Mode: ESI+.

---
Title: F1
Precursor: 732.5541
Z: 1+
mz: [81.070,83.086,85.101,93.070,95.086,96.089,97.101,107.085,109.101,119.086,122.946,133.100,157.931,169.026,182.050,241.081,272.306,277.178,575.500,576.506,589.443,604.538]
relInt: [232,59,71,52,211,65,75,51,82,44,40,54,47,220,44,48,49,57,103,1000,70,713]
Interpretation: Composition C40H79NO8P+; not identified further. A better scan would help confirm this. It comes off at 7.5 min.

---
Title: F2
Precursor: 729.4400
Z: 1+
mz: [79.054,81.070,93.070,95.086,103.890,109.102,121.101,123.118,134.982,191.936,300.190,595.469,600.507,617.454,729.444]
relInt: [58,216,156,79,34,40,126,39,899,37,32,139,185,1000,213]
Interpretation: Low-mass fragments fit 121.101 C9H13+, 93.070 C7H9+, 81.070 C6H9+. No formula scored well. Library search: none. It comes off at 7.5 min.

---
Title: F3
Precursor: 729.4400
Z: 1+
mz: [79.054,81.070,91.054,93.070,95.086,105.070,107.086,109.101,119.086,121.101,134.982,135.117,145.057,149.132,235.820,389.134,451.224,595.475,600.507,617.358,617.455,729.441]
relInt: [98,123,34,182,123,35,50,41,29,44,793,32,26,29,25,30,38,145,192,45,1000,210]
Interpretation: Low-mass fragments fit 95.086 C7H11+, 93.070 C7H9+, 81.070 C6H9+. No formula scored well. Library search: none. It comes off at 7.5 min.

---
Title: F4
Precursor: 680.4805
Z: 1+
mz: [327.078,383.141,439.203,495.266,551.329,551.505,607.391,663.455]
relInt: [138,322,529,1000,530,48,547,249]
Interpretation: Losses from the precursor: NH3 to 663.455. [M+NH4]+ of C42H63O4P, probably Tris(2,4-di-tert-butylphenyl)phosphate, CC(C)(C)c1ccc(OP(=O)(Oc2ccc(C(C)(C)C)cc2C(C)(C)C)Oc2ccc(C(C)(C)C)cc2C(C)(C)C)c(C(C)(C)C)c1. Class: Organic phosphoric acids and derivatives. Estimated probability 0.84. It comes off at 7.5 min.
Ranked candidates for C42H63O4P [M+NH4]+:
Tris(2,4-di-tert-butylphenyl)phosphate, CC(C)(C)c1ccc(OP(=O)(Oc2ccc(C(C)(C)C)cc2C(C)(C)C)Oc2ccc(C(C)(C)C)cc2C(C)(C)C)c(C(C)(C)C)c1 84%
not listed 16%

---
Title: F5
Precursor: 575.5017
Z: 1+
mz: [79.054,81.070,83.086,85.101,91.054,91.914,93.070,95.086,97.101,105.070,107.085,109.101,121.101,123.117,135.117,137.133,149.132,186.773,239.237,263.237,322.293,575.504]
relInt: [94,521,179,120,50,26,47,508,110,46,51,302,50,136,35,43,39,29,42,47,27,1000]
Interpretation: Best ion formula, uncertain: C37H67O4+. This spectrum alone may not be enough to confirm it. Estimated probability 0.64. It comes off at 7.5 min.

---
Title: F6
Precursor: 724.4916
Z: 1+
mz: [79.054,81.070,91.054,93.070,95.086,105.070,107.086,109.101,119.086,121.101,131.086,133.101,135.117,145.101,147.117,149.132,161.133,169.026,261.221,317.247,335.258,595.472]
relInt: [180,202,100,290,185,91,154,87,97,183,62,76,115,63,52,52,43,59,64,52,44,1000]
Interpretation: Fragment formulas: 95.086 C7H11+, 93.070 C7H9+, 81.070 C6H9+. Best ion formula, uncertain: C40H71NO8P+. Estimated probability 0.86. It comes off at 7.5 min.

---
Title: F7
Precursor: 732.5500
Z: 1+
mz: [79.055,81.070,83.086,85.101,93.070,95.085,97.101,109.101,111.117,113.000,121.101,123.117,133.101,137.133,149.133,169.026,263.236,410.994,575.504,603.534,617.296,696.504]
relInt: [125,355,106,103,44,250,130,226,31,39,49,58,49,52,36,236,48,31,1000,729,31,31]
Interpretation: Low-mass fragments fit 109.101 C8H13+, 95.085 C7H11+, 81.070 C6H9+. No formula scored well. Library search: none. It comes off at 7.6 min.

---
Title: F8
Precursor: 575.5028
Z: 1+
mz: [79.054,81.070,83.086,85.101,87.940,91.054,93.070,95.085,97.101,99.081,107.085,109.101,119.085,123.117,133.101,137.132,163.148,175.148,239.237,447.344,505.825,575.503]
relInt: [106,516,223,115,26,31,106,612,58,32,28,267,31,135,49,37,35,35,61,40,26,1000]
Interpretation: Best ion formula, uncertain: C37H67O4+. This spectrum alone may not be enough to confirm it. Estimated probability 0.75. It comes off at 7.6 min.

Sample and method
Organism or sample type: Cucumis melo and Pseudomonas chlororaphis
Acquired on: Q Exactive
Preparation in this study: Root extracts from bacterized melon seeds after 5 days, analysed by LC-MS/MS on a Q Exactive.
Time: 5 days
Material: seed root
Setting: root position: mitad
Project: Bacterized roots 3
Tags: bacterial interactions
Repository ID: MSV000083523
